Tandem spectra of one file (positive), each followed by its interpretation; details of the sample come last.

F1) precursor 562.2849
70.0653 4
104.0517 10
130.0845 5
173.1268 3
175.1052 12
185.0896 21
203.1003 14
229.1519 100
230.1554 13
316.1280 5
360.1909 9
C25H41N5NaO8+; most likely C25H41N5O8 as [M+Na]+. No structure assigned. Another ion of the same compound would help confirm this. It comes off at 3.2 min.
Peak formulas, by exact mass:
- 70.0653 C4H8N+
- 185.0896 C6H14N2NaO3+
- 203.1003 C6H16N2NaO4+
- 229.1519 C9H22N2NaO3+
- 316.1280 C16H18N3O4+

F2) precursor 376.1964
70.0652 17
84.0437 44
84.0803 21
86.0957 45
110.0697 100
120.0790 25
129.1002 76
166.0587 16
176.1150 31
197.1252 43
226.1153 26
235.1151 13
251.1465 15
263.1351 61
Fragments with one fitting formula: 86.0957 C5H12N+, 84.0803 C5H10N+, 84.0437 C4H6NO+, 70.0652 C4H8N+. Possible markers: 86.0957 (leucine or isoleucine immonium), 84.0803 (lysine or pipecolate immonium), 84.0437 (glutamate or glutamine fragment). It comes off at 3.1 min.

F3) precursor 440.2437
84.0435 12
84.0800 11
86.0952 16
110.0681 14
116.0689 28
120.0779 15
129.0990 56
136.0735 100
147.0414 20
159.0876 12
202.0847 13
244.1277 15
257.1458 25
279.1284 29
Fragments with one fitting formula: 84.0800 C5H10N+, 84.0435 C4H6NO+. It comes off at 3.1 min.

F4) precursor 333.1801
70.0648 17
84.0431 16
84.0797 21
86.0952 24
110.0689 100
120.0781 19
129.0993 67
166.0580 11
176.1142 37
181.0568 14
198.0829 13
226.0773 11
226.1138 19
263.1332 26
Fragments with one fitting formula: 70.0648 C4H8N+. Possible markers: 70.0648 (proline immonium). It comes off at 3.0 min.

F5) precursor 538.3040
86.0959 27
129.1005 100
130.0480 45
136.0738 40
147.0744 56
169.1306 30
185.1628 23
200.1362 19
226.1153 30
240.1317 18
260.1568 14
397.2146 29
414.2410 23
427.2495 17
Fragments with one fitting formula: 86.0959 C5H12N+. Possible markers: 86.0959 (leucine or isoleucine immonium). It comes off at 3.2 min.

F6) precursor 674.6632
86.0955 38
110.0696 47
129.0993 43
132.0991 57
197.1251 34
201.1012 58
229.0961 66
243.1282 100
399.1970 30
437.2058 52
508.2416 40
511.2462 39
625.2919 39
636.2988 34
Fragments with one fitting formula: 86.0955 C5H12N+. Possible markers: 86.0955 (leucine or isoleucine immonium). It comes off at 3.3 min.

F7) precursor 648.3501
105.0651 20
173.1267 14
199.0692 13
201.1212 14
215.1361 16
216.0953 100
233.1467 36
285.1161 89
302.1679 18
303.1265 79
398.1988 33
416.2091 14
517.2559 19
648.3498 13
Fragments with one fitting formula: 105.0651 C3H9N2O2+. It comes off at 3.2 min.

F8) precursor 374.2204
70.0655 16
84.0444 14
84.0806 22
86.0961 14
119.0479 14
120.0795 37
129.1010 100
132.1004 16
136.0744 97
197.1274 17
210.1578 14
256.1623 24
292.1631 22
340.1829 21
Fragments with one fitting formula: 86.0961 C5H12N+, 84.0806 C5H10N+, 84.0444 C4H6NO+, 70.0655 C4H8N+. Possible markers: 84.0806 (lysine or pipecolate immonium), 70.0655 (proline immonium). It comes off at 3.2 min.

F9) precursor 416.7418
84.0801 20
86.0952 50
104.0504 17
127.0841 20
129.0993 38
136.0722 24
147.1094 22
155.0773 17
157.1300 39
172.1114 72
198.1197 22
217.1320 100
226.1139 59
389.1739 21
Fragments with one fitting formula: 172.1114 C12H14N+, 84.0801 C5H10N+. Possible markers: 84.0801 (lysine or pipecolate immonium). It comes off at 3.1 min.

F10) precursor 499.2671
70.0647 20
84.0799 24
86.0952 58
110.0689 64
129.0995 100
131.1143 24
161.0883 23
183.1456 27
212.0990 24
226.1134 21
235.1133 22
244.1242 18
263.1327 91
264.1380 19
Best ion formula, uncertain: C25H35N6O5+. Another ion of the same compound would help confirm this. It comes off at 3.0 min.

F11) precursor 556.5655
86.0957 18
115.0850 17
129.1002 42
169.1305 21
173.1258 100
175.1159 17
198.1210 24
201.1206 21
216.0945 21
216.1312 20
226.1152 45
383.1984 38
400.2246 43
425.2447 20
Fragments with one fitting formula: 86.0957 C5H12N+. Possible markers: 86.0957 (leucine or isoleucine immonium). It comes off at 3.1 min.

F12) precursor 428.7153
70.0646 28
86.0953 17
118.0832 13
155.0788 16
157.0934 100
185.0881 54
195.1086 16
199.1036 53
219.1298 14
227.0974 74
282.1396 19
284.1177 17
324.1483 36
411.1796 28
Fragments with one fitting formula: 70.0646 C4H8N+. Possible markers: 70.0646 (proline immonium). It comes off at 3.0 min.

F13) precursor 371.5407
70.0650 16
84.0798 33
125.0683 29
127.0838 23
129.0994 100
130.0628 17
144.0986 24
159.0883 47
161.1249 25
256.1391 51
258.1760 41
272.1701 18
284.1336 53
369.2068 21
Fragments with one fitting formula: 84.0798 C5H10N+, 70.0650 C4H8N+. Possible markers: 84.0798 (lysine or pipecolate immonium), 70.0650 (proline immonium). It comes off at 3.1 min.

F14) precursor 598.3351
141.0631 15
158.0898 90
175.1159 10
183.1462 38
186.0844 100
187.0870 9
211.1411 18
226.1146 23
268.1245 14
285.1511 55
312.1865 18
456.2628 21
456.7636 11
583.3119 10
Unknown. It comes off at 3.2 min.

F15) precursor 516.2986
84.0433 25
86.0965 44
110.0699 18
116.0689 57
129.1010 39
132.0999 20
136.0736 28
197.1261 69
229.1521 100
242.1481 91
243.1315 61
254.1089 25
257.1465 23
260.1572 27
Fragments with one fitting formula: 86.0965 C5H12N+. Possible markers: 86.0965 (leucine or isoleucine immonium). It comes off at 3.2 min.

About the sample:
Sample origin: Mus musculus
MS platform: impact
Study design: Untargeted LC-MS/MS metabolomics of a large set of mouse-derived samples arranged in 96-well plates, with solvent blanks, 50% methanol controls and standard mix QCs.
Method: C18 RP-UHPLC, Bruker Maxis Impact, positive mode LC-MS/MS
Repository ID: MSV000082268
